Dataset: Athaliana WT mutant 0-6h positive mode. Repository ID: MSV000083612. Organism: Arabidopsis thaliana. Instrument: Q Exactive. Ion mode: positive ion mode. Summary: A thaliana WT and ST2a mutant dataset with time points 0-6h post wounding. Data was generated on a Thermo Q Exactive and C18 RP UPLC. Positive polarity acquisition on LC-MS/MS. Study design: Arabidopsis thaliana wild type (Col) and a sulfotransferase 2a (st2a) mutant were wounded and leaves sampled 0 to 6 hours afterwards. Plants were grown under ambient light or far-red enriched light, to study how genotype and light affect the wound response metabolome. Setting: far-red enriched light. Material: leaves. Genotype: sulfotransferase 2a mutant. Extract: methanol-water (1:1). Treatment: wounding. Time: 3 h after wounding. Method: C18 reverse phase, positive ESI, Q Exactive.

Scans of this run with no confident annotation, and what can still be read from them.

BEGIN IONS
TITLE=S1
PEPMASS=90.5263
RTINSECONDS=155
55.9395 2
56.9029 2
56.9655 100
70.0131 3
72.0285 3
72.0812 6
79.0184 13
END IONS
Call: Unknown.

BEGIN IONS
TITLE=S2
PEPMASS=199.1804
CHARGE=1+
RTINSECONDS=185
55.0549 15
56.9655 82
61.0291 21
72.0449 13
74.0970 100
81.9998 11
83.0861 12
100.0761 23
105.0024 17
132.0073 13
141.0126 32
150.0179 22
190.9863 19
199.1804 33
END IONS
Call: Ion C11H23N2O+, likely [M+H]+ of C11H22N2O; structure open. Some main peaks are unassigned, so the spectrum may be mixed.

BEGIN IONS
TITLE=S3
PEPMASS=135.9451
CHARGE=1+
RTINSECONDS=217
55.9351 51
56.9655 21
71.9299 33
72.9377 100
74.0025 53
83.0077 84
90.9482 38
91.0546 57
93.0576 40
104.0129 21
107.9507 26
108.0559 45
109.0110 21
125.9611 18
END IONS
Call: Mass differences fit CO to 107.9507, CH2O2 + H2O to 71.9299.

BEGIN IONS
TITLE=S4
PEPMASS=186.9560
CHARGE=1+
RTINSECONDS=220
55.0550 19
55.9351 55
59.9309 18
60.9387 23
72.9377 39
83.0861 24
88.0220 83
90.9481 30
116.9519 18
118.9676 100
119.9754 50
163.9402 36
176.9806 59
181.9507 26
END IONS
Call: Likely inorganic or metal-containing ion. Estimated probability 0.80.

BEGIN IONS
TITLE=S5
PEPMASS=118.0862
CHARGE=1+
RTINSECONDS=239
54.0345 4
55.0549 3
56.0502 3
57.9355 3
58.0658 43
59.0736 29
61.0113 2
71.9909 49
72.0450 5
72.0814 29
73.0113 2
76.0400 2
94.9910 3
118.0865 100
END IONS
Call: The ion is C5H12NO2+. Likely class: Carboxylic acids and derivatives. Estimated probability 1.00.
Fragment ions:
  54.0345: C3H4N+ (loss of C2H8O2)
  55.0549: C4H7+ (loss of CH5NO2)
  56.0502: C3H6N+ (loss of C2H6O2)
  58.0658: C3H8N+ (loss of C2H4O2)
  72.0450: C3H6NO+ (loss of C2H6O)
  72.0814: C4H10N+ (loss of CH2O2)
  76.0400: C2H6NO2+ (loss of C3H6)
  118.0865: C5H12NO2+ (precursor)

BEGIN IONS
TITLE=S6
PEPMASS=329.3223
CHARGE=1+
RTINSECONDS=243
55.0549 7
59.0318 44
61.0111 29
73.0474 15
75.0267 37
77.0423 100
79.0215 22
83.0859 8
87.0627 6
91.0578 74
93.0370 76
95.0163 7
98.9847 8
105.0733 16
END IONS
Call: By mass alone: 83.0859 C6H11+, 55.0549 C4H7+.

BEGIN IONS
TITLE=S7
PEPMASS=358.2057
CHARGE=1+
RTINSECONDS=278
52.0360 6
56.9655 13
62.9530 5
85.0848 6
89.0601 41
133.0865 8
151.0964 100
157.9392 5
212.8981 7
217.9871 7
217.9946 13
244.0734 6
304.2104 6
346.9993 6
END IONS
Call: By mass alone: 133.0865 C6H13O3+, 89.0601 C4H9O2+. Possible markers: 89.0601 (polyethylene glycol unit). Ranked ion formulas (unconfirmed): C14H32NO9+ (score 0.09, explains 33%).

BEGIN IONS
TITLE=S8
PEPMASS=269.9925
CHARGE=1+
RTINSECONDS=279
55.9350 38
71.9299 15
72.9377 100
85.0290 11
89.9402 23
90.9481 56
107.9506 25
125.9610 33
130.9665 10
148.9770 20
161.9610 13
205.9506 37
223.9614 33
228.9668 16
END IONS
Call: Likely inorganic or metal-containing ion. Estimated probability 0.65.

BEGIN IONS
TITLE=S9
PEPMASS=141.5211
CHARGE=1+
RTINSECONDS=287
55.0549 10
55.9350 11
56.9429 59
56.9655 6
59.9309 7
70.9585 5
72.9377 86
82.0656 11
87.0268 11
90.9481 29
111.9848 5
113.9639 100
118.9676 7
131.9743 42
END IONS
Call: Likely inorganic or metal-containing ion. Estimated probability 0.80.

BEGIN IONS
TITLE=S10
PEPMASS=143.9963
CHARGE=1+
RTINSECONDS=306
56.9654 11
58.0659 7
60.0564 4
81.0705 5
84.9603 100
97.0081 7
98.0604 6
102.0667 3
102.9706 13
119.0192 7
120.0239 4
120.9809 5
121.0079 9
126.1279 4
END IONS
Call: Likely inorganic or metal-containing ion. Estimated probability 0.80.

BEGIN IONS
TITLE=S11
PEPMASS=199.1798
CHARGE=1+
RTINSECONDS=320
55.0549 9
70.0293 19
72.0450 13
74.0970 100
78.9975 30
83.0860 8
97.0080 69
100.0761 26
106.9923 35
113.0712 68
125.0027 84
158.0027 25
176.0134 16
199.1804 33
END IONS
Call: Best ion formula, uncertain: C11H23N2O+.

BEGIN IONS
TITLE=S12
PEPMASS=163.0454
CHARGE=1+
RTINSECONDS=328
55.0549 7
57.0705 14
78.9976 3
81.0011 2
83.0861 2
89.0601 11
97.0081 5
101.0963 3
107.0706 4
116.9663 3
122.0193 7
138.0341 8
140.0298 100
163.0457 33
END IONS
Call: Unassigned.

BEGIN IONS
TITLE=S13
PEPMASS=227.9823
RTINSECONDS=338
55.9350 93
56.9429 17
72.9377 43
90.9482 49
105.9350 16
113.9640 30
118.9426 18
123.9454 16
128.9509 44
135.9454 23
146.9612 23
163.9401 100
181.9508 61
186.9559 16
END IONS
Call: Likely inorganic or metal-containing ion. Estimated probability 0.80.

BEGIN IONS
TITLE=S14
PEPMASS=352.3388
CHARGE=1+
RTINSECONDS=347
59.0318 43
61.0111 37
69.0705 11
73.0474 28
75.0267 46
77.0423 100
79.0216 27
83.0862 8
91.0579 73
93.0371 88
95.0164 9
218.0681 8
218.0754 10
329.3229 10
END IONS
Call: By mass alone: 83.0862 C6H11+, 69.0705 C5H9+.

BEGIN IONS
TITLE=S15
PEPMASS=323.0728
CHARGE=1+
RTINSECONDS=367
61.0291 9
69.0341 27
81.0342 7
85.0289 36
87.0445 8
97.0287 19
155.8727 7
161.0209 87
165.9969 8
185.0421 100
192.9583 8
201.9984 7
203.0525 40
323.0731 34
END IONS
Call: Tentatively Benzoic acid + 1O, O-Hex, O=C(O)c1ccccc1OC1OC(CO)C(O)C(O)C1O or a related isomer (C13H16O8, [M+Na]+). Likely class: Organooxygen compounds. Estimated probability 0.52.
Chance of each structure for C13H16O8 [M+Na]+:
  0.09 Benzoic acid + 1O, O-Hex, O=C(O)c1ccccc1OC1OC(CO)C(O)C(O)C1O
  0.06 glucosyl salicylate, O=C(OC1OC(CO)C(O)C(O)C1O)c1ccccc1O
  0.85 something else
Fragment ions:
  61.0291: C2H5O2+
  69.0341: C4H5O+
  81.0342: C5H5O+
  85.0289: C4H5O2+
  87.0445: C4H7O2+
  97.0287: C5H5O2+
  161.0209: C7H6NaO3+
  185.0421: C6H10NaO5+
  203.0525: C6H12NaO6+
  323.0731: C13H16NaO8+ (precursor)

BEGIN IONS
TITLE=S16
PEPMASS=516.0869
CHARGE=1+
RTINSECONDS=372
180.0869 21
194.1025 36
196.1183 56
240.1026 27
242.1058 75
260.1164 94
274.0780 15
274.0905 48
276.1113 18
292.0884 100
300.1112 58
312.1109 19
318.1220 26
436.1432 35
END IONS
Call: No annotation.

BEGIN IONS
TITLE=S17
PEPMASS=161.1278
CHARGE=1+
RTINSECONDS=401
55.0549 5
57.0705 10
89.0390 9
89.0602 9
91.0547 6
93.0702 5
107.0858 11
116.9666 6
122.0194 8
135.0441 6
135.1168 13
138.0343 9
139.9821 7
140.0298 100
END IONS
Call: By mass alone: 89.0602 C4H9O2+, 57.0705 C4H9+, 55.0549 C4H7+.

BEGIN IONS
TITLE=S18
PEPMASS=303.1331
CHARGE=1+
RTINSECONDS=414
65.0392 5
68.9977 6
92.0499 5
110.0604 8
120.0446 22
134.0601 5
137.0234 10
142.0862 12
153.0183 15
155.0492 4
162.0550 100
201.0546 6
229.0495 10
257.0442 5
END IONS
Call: Best ion formula, uncertain: C16H19N2O4+. Another ion of the same compound would help confirm this. Estimated probability 0.63.
Fragment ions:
  65.0392: C5H5+
  68.9977: C3HO2+
  92.0499: C6H6N+
  110.0604: C6H8NO+
  120.0446: C7H6NO+
  134.0601: C8H8NO+
  137.0234: C7H5O3+
  142.0862: C7H12NO2+
  153.0183: C7H5O4+
  155.0492: C11H7O+
  162.0550: C9H8NO2+
  201.0546: C12H9O3+
  229.0495: C13H9O4+ (loss of C3H10N2)

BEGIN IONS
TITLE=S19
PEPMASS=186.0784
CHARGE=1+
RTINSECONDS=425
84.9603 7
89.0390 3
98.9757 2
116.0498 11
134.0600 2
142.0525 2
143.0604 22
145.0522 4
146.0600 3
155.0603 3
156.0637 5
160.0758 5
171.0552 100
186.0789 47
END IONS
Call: Likely calcium adduct ion: CaC5H14N4O+. Estimated probability 0.52.

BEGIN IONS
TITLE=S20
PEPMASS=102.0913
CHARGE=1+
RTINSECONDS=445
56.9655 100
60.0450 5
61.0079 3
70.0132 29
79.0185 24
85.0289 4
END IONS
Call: Best ion formula, uncertain: C5H12NO+. Another ion of the same compound would help confirm this. Some main peaks are unassigned, so the spectrum may be mixed.

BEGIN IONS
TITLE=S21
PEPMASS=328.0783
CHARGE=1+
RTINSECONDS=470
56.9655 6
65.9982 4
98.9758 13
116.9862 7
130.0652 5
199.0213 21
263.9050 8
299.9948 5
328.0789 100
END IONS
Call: Best ion formula, uncertain: C15H15NNaO6+. Another ion of the same compound would help confirm this.

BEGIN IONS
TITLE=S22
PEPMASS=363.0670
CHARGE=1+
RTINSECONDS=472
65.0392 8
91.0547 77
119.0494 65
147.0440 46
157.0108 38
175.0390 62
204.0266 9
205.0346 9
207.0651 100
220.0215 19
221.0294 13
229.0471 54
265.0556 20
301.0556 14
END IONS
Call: [M+Na]+ of C15H16O9; best candidate, uncertain: Sinapoyl malate, COc1cc(C=CC(=O)OC(CC(=O)O)C(=O)O)cc(OC)c1O. Likely class: Cinnamic acids and derivatives. Estimated probability 0.69.
Chance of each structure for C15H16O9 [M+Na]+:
  0.69 Sinapoyl malate, COc1cc(C=CC(=O)OC(CC(=O)O)C(=O)O)cc(OC)c1O
  0.31 something else
Fragment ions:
  65.0392: C5H5+
  91.0547: C7H7+
  119.0494: C8H7O+
  147.0440: C9H7O2+
  157.0108: C4H6NaO5+
  175.0390: C10H7O3+
  205.0346: C7H9O7+
  207.0651: C11H11O4+
  220.0215: C7H8O8+•
  221.0294: C7H9O8+
  229.0471: C11H10NaO4+
  265.0556: C9H13O9+ (loss of C6H3Na)
  301.0556: C12H13O9+ (loss of C3H3Na)

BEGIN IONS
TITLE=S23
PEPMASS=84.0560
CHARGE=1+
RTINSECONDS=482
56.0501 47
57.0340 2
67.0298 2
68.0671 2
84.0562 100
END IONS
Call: Ion C3H6N3+, likely [M+H]+ of C3H5N3; structure open.

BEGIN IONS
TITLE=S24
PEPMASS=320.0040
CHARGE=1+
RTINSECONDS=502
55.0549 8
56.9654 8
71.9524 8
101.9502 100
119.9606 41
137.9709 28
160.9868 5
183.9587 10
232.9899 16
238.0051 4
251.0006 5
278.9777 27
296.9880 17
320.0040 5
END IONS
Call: Likely inorganic or metal-containing ion. Estimated probability 0.80.

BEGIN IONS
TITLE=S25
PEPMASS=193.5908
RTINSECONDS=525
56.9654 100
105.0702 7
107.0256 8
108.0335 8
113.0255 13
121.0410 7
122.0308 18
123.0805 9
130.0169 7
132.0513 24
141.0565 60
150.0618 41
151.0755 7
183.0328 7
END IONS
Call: No confident match or formula.

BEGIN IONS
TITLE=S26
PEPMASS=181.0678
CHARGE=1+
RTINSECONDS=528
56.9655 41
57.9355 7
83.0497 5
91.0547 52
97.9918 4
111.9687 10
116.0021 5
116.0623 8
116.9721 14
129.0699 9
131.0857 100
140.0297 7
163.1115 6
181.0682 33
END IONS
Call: By mass alone: 131.0857 C10H11+, 91.0547 C7H7+. Possible markers: 91.0547 (benzyl or tropylium).

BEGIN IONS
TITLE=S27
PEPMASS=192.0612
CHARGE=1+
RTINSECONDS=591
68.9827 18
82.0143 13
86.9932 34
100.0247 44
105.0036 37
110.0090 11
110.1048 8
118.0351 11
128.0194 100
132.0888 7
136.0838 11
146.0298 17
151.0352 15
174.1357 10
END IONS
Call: Not annotated.

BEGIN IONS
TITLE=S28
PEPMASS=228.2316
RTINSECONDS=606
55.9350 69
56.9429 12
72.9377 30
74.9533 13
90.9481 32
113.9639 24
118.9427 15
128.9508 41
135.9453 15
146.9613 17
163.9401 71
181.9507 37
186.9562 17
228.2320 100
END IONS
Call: Best ion formula, uncertain: C14H30NO+. This spectrum alone may not be enough to confirm it. Some main peaks are unassigned, so the spectrum may be mixed.

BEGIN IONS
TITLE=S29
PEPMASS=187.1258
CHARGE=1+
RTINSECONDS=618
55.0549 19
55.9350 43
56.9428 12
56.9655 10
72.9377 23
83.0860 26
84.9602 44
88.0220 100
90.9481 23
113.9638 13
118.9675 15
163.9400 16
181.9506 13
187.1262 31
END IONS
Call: Best ion formula, uncertain: C9H19N2S+. This spectrum alone may not be enough to confirm it. Some main peaks are unassigned, so the spectrum may be mixed.
